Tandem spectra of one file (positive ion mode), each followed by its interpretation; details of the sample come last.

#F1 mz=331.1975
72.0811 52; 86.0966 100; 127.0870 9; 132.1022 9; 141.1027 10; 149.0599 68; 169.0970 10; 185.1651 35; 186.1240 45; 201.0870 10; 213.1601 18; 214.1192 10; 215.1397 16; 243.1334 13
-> C14H27N4O5+; most likely C14H26N4O5 as [M+H]+. No structure assigned. (p = 0.89). Observed at 0.8 min.
Chance of each structure for C14H26N4O5 [M+H]+: 6% Gln-Ala-Ile, CCC(C)C(NC(=O)C(C)NC(=O)C(N)CCC(N)=O)C(=O)O | 5% Gln-Ala-Leu, CC(C)CC(NC(=O)C(C)NC(=O)C(N)CCC(N)=O)C(=O)O | 89% something else
Assigned peaks: 72.0811 = C4H10N+ | 86.0966 = C5H12N+ | 127.0870 = C6H11N2O+ | 132.1022 = C6H14NO2+ | 141.1027 = C7H13N2O+ | 149.0599 = C9H9O2+ | 169.0970 = C8H13N2O2+ | 185.1651 = C10H21N2O+ | 186.1240 = C8H16N3O2+ | 201.0870 = C8H13N2O4+ | 213.1601 = C11H21N2O2+ | 214.1192 = C9H16N3O3+ | 215.1397 = C10H19N2O3+ | 243.1334 = C11H19N2O4+ (C3H8N2O lost)

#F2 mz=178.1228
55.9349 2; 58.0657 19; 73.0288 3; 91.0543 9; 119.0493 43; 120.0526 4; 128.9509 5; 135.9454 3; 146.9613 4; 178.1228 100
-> [M]+ of C11H16NO; a weak lead is trimethyl(phenacyl)azanium, C[N+](C)(C)CC(=O)c1ccccc1 or something close to it. (p = 0.51). Observed at 0.9 min.
Chance of each structure for C11H16NO [M]+: 44% trimethyl(phenacyl)azanium, C[N+](C)(C)CC(=O)c1ccccc1 | 56% something else
Assigned peaks: 58.0657 = C3H8N+ | 91.0543 = C7H7+ (C4H9NO lost) | 119.0493 = C8H7O+ (C3H9N lost) | 178.1228 = C11H16NO+ (precursor)

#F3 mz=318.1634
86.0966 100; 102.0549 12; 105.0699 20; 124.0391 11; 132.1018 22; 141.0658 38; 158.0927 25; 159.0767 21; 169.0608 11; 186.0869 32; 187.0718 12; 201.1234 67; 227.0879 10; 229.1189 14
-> Small ions: 105.0699 C8H9+, 102.0549 C4H8NO2+, 86.0966 C5H12N+. Possible markers: 86.0966 (leucine or isoleucine immonium). Observed at 0.8 min.

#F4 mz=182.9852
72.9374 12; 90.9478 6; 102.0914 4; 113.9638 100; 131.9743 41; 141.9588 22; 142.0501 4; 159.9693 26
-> Likely inorganic or metal-containing ion. (p = 0.80). Observed at 0.7 min.

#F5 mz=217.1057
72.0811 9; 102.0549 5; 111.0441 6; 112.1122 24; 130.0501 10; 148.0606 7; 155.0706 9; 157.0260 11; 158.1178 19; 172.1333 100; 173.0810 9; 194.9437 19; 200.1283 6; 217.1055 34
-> Ion formula probably C10H17O5+. The call may need more than this one scan. Some main peaks are unassigned, so the spectrum may be mixed. Observed at 0.9 min.

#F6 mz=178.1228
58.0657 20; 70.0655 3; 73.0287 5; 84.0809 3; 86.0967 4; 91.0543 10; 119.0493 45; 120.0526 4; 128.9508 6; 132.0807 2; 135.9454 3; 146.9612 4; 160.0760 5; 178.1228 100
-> Likely trimethyl(phenacyl)azanium, C[N+](C)(C)CC(=O)c1ccccc1 (C11H16NO, [M]+). (p = 0.75). Observed at 0.5 min.
Chance of each structure for C11H16NO [M]+: 75% trimethyl(phenacyl)azanium, C[N+](C)(C)CC(=O)c1ccccc1 | 25% something else
Assigned peaks: 58.0657 = C3H8N+ dimethyliminium | 70.0655 = C4H8N+ | 84.0809 = C5H10N+ (C6H6O lost) | 86.0967 = C5H12N+ (C6H4O lost) | 91.0543 = C7H7+ (C4H9NO lost) | 119.0493 = C8H7O+ from *CC(=O)c1ccccc1 | 132.0807 = C9H10N+ (C2H6O lost) | 178.1228 = C11H16NO+ (precursor)

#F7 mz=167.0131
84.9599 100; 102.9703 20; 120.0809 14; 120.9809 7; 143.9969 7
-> Reads as calcium adduct ion (CaC5H7N2O2+). (p = 0.86). Observed at 1.0 min.

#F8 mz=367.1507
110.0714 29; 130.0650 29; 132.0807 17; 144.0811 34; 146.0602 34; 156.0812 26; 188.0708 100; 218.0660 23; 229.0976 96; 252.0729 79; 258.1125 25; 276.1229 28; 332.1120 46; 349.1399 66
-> Likely 1-beta-D-Glucopyranosyl-L-tryptophan, NC(Cc1cn(C2OC(CO)C(O)C(O)C2O)c2ccccc12)C(=O)O or a close isomer (C17H22N2O7, [M+H]+). (p = 0.83). Observed at 0.9 min.
Chance of each structure for C17H22N2O7 [M+H]+: 30% Tryptophan 2-C-mannoside, NC(Cc1c(C2OC(CO)C(O)C(O)C2O)[nH]c2ccccc12)C(=O)O | 22% 1-beta-D-Glucopyranosyl-L-tryptophan, NC(Cc1cn(C2OC(CO)C(O)C(O)C2O)c2ccccc12)C(=O)O | 3% O=C(O)C1Cc2c([nH]c3ccccc23)C(C(O)C(O)C(O)C(O)CO)N1 | 45% something else
Assigned peaks: 130.0650 = C9H8N+ | 132.0807 = C9H10N+ | 144.0811 = C10H10N+ | 146.0602 = C9H8NO+ | 156.0812 = C11H10N+ | 188.0708 = C11H10NO2+ | 218.0660 = C8H12NO6+ | 229.0976 = C13H13N2O2+ | 258.1125 = C15H16NO3+ | 276.1229 = C15H18NO4+ (C2H5NO3 lost) | 332.1120 = C17H18NO6+ (H2O + NH3 lost) | 349.1399 = C17H21N2O6+ (H2O lost)

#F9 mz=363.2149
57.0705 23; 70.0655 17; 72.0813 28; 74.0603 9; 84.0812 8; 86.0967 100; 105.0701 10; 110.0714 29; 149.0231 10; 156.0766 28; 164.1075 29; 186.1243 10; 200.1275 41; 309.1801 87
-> Ion formula probably C16H31N2O7+. This scan alone may not settle the call. (p = 0.64). Observed at 1.0 min.
Assigned peaks: 57.0705 = C4H9+ | 70.0655 = C4H8N+ | 72.0813 = C4H10N+ | 74.0603 = C3H8NO+ | 84.0812 = C5H10N+ | 86.0967 = C5H12N+ | 105.0701 = C8H9+ | 149.0231 = C8H5O3+ | 164.1075 = C10H14NO+ | 200.1275 = C10H18NO3+ | 309.1801 = C16H25N2O4+ (3 H2O lost)

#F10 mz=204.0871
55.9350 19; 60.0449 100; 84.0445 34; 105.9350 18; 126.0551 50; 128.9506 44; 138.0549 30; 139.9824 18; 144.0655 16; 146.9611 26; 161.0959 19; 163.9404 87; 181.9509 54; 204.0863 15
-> [M+H-H2O]+ of C8H15NO6; a weak lead is N-acetylglucosamine, CC(=O)NC1C(O)OC(CO)C(O)C1O or something close to it. Some main peaks are unassigned, so the spectrum may be mixed. Observed at 0.1 min.

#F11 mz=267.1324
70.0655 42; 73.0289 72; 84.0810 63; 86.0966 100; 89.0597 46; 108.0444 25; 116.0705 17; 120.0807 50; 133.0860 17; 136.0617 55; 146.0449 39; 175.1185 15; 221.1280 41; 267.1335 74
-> C13H19N2O4+; most likely C13H18N2O4 as [M+H]+. No structure assigned. This scan alone may not settle the call. (p = 0.78). Observed at 0.7 min.
Chance of each structure for C13H18N2O4 [M+H]+: 19% 2-(4-aminobutanoylamino)-3-(4-hydroxyphenyl)propanoic acid, NCCCC(=O)NC(Cc1ccc(O)cc1)C(=O)O | 7% CC(CC(N)=O)NC(Cc1ccc(O)cc1)C(=O)O | 74% something else
Assigned peaks: 70.0655 = C4H8N+ | 73.0289 = C3H5O2+ | 84.0810 = C5H10N+ | 86.0966 = C5H12N+ | 89.0597 = C4H9O2+ | 108.0444 = C6H6NO+ | 116.0705 = C5H10NO2+ | 120.0807 = C8H10N+ | 133.0860 = C6H13O3+ | 146.0449 = C5H8NO4+ | 221.1280 = C12H17N2O2+ (CH2O2 lost) | 267.1335 = C13H19N2O4+ (precursor)

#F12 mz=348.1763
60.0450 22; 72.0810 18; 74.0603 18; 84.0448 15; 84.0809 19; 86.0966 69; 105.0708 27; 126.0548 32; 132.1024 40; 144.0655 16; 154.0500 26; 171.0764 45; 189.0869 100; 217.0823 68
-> [M+H]+ of C14H25N3O7; a weak lead is Ser-Glu-Ile, CCC(C)C(NC(=O)C(CCC(=O)O)NC(=O)C(N)CO)C(=O)O or something close to it. (p = 0.51). Observed at 1.0 min.
Chance of each structure for C14H25N3O7 [M+H]+: 24% Ser-Glu-Leu, CC(C)CC(NC(=O)C(CCC(=O)O)NC(=O)C(N)CO)C(=O)O | 7% Ser-Glu-Ile, CCC(C)C(NC(=O)C(CCC(=O)O)NC(=O)C(N)CO)C(=O)O | 69% something else
Assigned peaks: 60.0450 = C2H6NO+ | 72.0810 = C4H10N+ | 74.0603 = C3H8NO+ | 84.0448 = C4H6NO+ | 84.0809 = C5H10N+ | 86.0966 = C5H12N+ | 105.0708 = C8H9+ | 126.0548 = C6H8NO2+ | 132.1024 = C6H14NO2+ | 144.0655 = C6H10NO3+ | 154.0500 = C7H8NO3+ | 171.0764 = C7H11N2O3+ | 189.0869 = C7H13N2O4+ | 217.0823 = C8H13N2O5+

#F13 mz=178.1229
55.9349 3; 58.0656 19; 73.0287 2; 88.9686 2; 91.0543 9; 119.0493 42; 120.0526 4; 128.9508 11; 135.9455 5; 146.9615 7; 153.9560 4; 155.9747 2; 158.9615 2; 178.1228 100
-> [M]+ of C11H16NO; a weak lead is trimethyl(phenacyl)azanium, C[N+](C)(C)CC(=O)c1ccccc1 or something close to it. (p = 0.51). Observed at 0.1 min.
Chance of each structure for C11H16NO [M]+: 45% trimethyl(phenacyl)azanium, C[N+](C)(C)CC(=O)c1ccccc1 | 55% something else
Assigned peaks: 58.0656 = C3H8N+ | 91.0543 = C7H7+ (C4H9NO lost) | 119.0493 = C8H7O+ (C3H9N lost) | 178.1228 = C11H16NO+ (precursor)

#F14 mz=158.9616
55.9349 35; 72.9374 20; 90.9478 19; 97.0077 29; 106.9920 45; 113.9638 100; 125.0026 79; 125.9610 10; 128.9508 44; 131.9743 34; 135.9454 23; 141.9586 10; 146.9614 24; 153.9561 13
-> Likely inorganic or metal-containing ion. (p = 0.80). Observed at 0.9 min.

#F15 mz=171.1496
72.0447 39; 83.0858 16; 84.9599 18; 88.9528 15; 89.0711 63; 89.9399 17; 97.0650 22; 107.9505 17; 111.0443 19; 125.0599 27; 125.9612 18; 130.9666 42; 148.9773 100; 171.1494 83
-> Ion formula probably C9H19N2O+. Some main peaks are unassigned, so the spectrum may be mixed. Observed at 1.0 min.

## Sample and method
Organism or sample type: Mus musculus
MS platform: Q Exactive
Material: feces
Method: C18 UHPLC, Q Exactive, positive mode
Strain: C57BL/6N
Title: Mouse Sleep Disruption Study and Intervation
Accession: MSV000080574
